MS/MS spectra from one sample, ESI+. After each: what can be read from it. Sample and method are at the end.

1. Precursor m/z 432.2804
strong (>30%): 89.060 [C4H9O2+] 133.086 [C6H13O3+]
medium (5-30%): 80.948 90.977 91.058 107.071 [C4H11O3+] 164.921 177.112 [C8H17O4+] 232.929 250.938
-> [M+NH4]+ of C18H38O10; probably Nonaethylene glycol, OCCOCCOCCOCCOCCOCCOCCOCCOCCO or a near isomer. Likely class: Organooxygen compounds. Retention time: 47 s.
Chance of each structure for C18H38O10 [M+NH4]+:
- Nonaethylene glycol, OCCOCCOCCOCCOCCOCCOCCOCCOCCO (0.41)
- not listed (0.59)

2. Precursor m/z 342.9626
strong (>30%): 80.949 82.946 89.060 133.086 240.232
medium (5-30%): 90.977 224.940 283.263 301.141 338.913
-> Small ions: 133.086 C6H13O3+, 89.060 C4H9O2+. Retention time: 27 s.

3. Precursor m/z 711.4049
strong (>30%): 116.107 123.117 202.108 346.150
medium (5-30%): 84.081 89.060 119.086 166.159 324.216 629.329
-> Small ions: 166.159 C11H20N+, 119.086 C9H11+, 116.107 C6H14NO+, 89.060 C4H9O2+, 84.081 C5H10N+. Candidate ion formulas, none certain: C36H59N2O12+ 0.14. Retention time: 84 s.

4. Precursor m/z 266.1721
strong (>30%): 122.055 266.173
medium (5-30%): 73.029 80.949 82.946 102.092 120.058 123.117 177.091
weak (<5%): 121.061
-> Small ions: 102.092 C5H12NO+, 73.029 C3H5O2+. Retention time: 82 s.

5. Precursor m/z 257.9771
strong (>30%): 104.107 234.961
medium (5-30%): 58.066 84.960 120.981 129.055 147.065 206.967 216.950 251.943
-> Unassigned. Retention time: 58 s.

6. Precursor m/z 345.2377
strong (>30%): 102.092 [C5H12NO+]
medium (5-30%): 123.117 128.107 [C7H14NO+] 162.076 [C6H12NO4+] 169.097 [C8H13N2O2+] 184.170 [C11H22NO+] 345.238 [precursor]
weak (<5%): 103.095 146.118 [C7H16NO2+] 245.149 [C11H21N2O4+]
-> Ion C17H33N2O5+, likely [M+H]+ of C17H32N2O5; structure open. Retention time: 66 s.
Chance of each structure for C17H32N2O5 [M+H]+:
- CC1(C)CC(OC(=O)CCC(=O)OCCN)CC(C)(C)N1CCO (in silico) (0.15)
- not listed (0.85)

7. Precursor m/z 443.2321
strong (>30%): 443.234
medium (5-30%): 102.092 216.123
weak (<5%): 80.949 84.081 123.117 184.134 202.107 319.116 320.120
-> Small ions: 102.092 C5H12NO+, 84.081 C5H10N+. Retention time: 80 s.

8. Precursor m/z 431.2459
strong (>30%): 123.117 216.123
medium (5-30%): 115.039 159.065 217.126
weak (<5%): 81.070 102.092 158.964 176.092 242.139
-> Best ion formula, uncertain: C21H36NO8+. The selected precursor is its M+1 isotope peak. Retention time: 76 s.

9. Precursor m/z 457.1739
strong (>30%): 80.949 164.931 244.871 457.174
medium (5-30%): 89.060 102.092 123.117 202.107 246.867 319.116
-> Small ions: 102.092 C5H12NO+, 89.060 C4H9O2+. Retention time: 78 s.

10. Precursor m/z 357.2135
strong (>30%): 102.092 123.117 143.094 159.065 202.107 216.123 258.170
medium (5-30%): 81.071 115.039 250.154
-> Probably not a sample metabolite as such: magnesium adduct ion, MgC17H34N2O2Cl+. Retention time: 77 s.

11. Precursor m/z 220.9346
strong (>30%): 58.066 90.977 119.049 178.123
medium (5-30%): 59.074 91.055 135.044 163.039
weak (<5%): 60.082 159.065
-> No annotation. Retention time: 62 s.

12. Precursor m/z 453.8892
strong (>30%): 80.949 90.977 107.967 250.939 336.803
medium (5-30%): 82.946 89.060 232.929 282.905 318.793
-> Reads as inorganic or metal-containing ion. Retention time: 51 s.

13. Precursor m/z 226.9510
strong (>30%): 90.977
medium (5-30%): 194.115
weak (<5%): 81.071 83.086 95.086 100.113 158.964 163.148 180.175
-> Probably not a sample metabolite as such: salt cluster ion, C3HO4F3Na3+. Retention time: 79 s.

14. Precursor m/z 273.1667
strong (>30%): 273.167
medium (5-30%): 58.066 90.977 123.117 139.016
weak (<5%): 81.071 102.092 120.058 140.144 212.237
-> Small ions: 81.071 C6H9+, 58.066 C3H8N+. Retention time: 81 s.

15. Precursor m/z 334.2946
strong (>30%): 334.295 [precursor]
medium (5-30%): 132.102 [C6H14NO2+] 194.139 [C8H20NO4+] 228.232 [C14H30NO+] 259.108 272.259 [C16H34NO2+]
weak (<5%): 123.117 202.107 246.243 [C14H32NO2+] 273.262
-> Best ion formula, uncertain: C18H40NO4+. Retention time: 83 s.
Chance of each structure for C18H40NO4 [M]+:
- CCCCCCCCCC[N+](CCO)(CCO)CCOCCO (in silico) (0.12)
- not listed (0.88)

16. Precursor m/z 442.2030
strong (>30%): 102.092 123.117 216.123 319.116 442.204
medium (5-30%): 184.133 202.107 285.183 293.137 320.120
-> Small ions: 102.092 C5H12NO+. Retention time: 75 s.

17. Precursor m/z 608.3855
strong (>30%): 89.060 [C4H9O2+] 133.086 [C6H13O3+]
medium (5-30%): 80.949 87.045 [C4H7O2+] 90.977 107.071 [C4H11O3+] 177.113 [C8H17O4+] 250.938 439.204 495.266
-> [M+NH4]+ of C26H54O14; probably HO-PEG13-OH, OCCOCCOCCOCCOCCOCCOCCOCCOCCOCCOCCOCCOCCO or a near isomer. Likely class: Organooxygen compounds. Retention time: 63 s.
Chance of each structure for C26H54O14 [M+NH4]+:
- HO-PEG13-OH, OCCOCCOCCOCCOCCOCCOCCOCCOCCOCCOCCOCCOCCO (0.41)
- not listed (0.59)

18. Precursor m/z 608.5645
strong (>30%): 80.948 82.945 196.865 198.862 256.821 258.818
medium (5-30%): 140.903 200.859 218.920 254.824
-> Reads as inorganic or metal-containing ion. Retention time: 73 s.

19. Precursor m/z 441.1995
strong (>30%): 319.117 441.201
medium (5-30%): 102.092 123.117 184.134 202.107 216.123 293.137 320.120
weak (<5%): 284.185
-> Small ions: 102.092 C5H12NO+. Retention time: 75 s.

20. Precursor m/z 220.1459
strong (>30%): 120.058 [C5H11ClN+] 220.147 [precursor]
medium (5-30%): 80.027 [C2H7ClN+] 82.946 90.977 123.117 164.084 [C7H15ClNO+]
weak (<5%): 85.065 [C5H9O+] 121.061 203.143
-> Ion C11H23ClNO+, likely [M+H]+ of C11H22ClNO; structure open. Likely class: Piperidines. Retention time: 80 s.
Chance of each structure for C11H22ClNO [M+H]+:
- CC1(C)CC(O)CC(C)(C)N1CCCl (in silico) (0.18)
- not listed (0.82)

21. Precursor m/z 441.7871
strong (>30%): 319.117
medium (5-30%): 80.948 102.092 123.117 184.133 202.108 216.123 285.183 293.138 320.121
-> Small ions: 102.092 C5H12NO+. Retention time: 79 s.

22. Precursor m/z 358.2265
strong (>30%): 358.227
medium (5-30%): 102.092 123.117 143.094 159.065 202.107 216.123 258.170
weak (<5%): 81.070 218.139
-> Small ions: 102.092 C5H12NO+, 81.070 C6H9+. Retention time: 75 s.

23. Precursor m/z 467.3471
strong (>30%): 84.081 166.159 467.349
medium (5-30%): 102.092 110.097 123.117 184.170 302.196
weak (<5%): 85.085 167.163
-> Candidate ion formulas, none certain: C26H47N2O5+ 0.65. Under C26H47N2O5+: peaks explained: 302.196 C15H28NO5+, 184.170 C11H22NO+, 166.159 C11H20N+, 110.097 C7H12N+, 102.092 C5H12NO+, 84.081 C5H10N+. Retention time: 84 s.

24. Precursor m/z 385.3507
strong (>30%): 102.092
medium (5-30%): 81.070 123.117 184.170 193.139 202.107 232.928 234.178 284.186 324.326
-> Composition C23H46NO3+; not identified further. The selected precursor is its M+1 isotope peak. Retention time: 63 s.

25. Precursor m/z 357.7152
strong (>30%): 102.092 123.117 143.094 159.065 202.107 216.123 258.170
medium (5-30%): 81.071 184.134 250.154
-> Small ions: 102.092 C5H12NO+, 81.071 C6H9+. Retention time: 77 s.

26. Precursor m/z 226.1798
strong (>30%): 90.977 163.148 [C12H19+] 166.058 180.175 [C12H22N+] 226.180 [precursor]
medium (5-30%): 81.071 [C6H9+] 83.086 [C6H11+] 95.086 [C7H11+] 107.086 [C8H11+] 121.101 [C9H13+]
-> Best ion formula, uncertain: C13H24NO2+. Retention time: 83 s.

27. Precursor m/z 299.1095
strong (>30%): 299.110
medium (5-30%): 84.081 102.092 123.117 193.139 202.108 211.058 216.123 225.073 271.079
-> Neutral losses: C2H4 to 271.079. Small ions: 84.081 C5H10N+. Retention time: 81 s.

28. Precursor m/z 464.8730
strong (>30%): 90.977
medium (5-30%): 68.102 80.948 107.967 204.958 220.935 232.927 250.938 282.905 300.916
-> Reads as inorganic or metal-containing ion. Retention time: 56 s.

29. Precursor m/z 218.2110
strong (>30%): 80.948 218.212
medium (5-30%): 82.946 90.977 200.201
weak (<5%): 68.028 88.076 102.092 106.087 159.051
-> Best ion formula, uncertain: C12H28NO2+. This spectrum alone may not be enough to confirm it. Retention time: 78 s.

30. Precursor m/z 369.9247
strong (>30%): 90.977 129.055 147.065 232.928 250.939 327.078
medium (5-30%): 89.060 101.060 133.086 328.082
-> Small ions: 129.055 C6H9O3+, 101.060 C5H9O2+, 89.060 C4H9O2+. Retention time: 15 s.

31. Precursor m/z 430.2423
strong (>30%): 216.123 [C10H18NO4+]
medium (5-30%): 115.039 [C5H7O3+ (*C(=O)CCC(=O)OC)] 123.117 159.065 [C7H11O4+ (*CCOC(=O)CCC(=O)OC)] 176.092 [C7H14NO4+] 217.126
weak (<5%): 81.071 [C6H9+] 102.092 242.139 [C12H20NO4+] 430.244 [precursor]
-> Likely COC(=O)CCC(=O)OCCN1C(C)(C)CC(OC(=O)CCC(=O)OC)CC1(C)C (C21H35NO8, [M+H]+). Likely class: Carboxylic acids and derivatives. Retention time: 77 s.
Chance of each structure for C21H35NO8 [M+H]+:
- COC(=O)CCC(=O)OCCN1C(C)(C)CC(OC(=O)CCC(=O)OC)CC1(C)C (0.78)
- not listed (0.22)

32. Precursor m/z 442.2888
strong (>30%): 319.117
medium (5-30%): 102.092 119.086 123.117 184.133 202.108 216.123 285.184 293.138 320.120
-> Small ions: 119.086 C9H11+, 102.092 C5H12NO+. Retention time: 79 s.

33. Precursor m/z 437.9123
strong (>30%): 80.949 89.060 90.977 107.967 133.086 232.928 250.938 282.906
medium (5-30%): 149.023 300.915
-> Reads as inorganic or metal-containing ion. Retention time: 27 s.

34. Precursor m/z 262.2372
strong (>30%): 262.238 [precursor]
medium (5-30%): 132.102 [C6H14NO2+] 150.113 [C6H16NO3+] 200.201 [C12H26NO+]
weak (<5%): 80.948 88.076 [C4H10NO+] 157.134 201.204 218.211 [C12H28NO2+] 244.227 [C14H30NO2+]
-> Ion C14H32NO3+, likely [M+H]+ of C14H31NO3; structure open. Retention time: 79 s.
Chance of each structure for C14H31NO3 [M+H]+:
- 2-[2-(2-hydroxyethoxy)ethyl-octylamino]ethanol, CCCCCCCCN(CCO)CCOCCO (0.13)
- not listed (0.87)

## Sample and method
Organism or sample type: Mus musculus
Acquired on: Q Exactive Plus
Treatment: imidacloprid
Material: cells
Strain: Neuro-2a
Data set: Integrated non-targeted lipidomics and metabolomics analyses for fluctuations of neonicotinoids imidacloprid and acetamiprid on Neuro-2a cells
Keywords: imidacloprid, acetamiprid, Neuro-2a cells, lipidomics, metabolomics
